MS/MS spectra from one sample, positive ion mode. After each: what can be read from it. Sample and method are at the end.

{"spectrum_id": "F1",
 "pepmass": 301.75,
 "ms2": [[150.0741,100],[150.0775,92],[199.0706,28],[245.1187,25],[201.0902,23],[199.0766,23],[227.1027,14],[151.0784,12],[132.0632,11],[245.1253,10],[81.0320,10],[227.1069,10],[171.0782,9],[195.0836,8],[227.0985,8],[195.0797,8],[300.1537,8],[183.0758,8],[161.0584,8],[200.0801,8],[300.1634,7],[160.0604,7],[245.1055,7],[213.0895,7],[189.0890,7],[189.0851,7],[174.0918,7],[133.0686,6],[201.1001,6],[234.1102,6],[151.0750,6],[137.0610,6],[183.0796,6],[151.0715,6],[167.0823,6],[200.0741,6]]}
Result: Formula: undetermined. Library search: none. Retention 11.7 min.

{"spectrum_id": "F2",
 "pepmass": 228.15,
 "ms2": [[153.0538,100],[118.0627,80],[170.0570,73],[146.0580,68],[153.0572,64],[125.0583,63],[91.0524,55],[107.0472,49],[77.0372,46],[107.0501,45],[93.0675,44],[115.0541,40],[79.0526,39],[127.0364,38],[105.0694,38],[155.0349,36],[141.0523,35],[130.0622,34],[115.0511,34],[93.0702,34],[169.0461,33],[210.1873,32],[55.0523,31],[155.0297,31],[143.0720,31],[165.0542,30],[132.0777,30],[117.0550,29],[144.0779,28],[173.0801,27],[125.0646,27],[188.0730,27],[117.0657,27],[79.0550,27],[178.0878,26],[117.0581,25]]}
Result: Small ions: 115.0541 C9H7+, 93.0702 C7H9+. Formula: undetermined. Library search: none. Retention 11.7 min.

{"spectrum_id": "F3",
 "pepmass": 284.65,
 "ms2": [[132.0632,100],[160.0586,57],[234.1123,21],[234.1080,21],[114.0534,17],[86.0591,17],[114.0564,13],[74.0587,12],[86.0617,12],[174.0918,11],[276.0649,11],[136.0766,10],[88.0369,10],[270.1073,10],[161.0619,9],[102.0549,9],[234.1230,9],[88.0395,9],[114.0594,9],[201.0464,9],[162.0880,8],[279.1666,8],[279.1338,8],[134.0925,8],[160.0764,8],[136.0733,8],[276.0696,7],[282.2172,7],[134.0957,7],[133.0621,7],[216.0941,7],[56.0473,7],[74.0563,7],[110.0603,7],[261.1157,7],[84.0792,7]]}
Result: Formula: undetermined. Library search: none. Retention 11.7 min.

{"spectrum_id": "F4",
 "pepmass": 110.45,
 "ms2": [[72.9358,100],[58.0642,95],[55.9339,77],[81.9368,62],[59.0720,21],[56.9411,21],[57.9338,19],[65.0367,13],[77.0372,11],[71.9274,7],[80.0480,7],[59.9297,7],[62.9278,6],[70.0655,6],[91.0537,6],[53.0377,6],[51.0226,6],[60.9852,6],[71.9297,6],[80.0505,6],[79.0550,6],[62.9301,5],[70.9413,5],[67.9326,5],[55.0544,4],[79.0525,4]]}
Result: Formula: undetermined. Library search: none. Retention 11.7 min.

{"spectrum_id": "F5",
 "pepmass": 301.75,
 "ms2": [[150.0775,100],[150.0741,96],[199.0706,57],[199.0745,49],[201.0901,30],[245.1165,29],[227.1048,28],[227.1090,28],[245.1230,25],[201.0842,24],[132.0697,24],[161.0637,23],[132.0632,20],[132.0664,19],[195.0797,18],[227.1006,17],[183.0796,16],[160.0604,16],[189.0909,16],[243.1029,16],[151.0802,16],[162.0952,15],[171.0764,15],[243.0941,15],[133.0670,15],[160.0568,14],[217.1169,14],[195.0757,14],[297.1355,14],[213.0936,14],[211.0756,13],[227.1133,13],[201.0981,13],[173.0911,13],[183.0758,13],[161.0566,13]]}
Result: Formula: undetermined. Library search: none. Retention 11.7 min.

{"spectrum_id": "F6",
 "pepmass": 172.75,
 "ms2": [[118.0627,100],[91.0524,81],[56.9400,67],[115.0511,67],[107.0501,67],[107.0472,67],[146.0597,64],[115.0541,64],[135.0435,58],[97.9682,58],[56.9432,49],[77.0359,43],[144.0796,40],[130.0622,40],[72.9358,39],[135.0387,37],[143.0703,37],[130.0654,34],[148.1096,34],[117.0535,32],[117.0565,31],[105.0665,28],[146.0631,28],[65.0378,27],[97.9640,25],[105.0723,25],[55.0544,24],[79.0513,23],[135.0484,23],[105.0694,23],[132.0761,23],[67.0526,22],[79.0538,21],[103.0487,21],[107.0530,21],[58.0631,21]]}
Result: Formula: undetermined. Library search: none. Retention 11.7 min.

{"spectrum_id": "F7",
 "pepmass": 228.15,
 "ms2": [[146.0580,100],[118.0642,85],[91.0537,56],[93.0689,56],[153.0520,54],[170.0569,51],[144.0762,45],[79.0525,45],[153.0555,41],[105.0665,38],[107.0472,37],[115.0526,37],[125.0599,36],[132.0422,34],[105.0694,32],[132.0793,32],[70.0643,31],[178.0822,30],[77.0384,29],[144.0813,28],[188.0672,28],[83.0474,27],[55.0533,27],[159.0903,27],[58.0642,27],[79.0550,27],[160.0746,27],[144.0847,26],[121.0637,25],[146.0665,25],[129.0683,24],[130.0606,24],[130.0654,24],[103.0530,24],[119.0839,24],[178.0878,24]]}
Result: Small ions: 144.0813 C10H10N+, 130.0654 C9H8N+, 77.0384 C6H5+. Formula: undetermined. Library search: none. Retention 11.7 min.

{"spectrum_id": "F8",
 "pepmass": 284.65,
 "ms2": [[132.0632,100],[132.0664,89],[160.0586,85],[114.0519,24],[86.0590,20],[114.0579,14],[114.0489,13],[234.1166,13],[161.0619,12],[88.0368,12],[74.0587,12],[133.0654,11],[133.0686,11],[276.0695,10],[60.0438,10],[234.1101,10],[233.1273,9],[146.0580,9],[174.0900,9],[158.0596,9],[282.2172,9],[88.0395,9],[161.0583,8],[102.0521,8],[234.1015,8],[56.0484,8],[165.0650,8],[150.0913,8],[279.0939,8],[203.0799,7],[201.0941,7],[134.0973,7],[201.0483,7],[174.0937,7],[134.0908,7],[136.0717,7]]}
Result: Formula: undetermined. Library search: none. Retention 11.7 min.

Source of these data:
Source given for the study: Water
Study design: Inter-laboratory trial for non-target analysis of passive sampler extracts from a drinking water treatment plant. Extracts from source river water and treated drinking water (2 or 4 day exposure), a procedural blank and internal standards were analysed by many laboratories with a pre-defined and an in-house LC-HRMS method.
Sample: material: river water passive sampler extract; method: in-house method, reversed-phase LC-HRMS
Keywords: Network
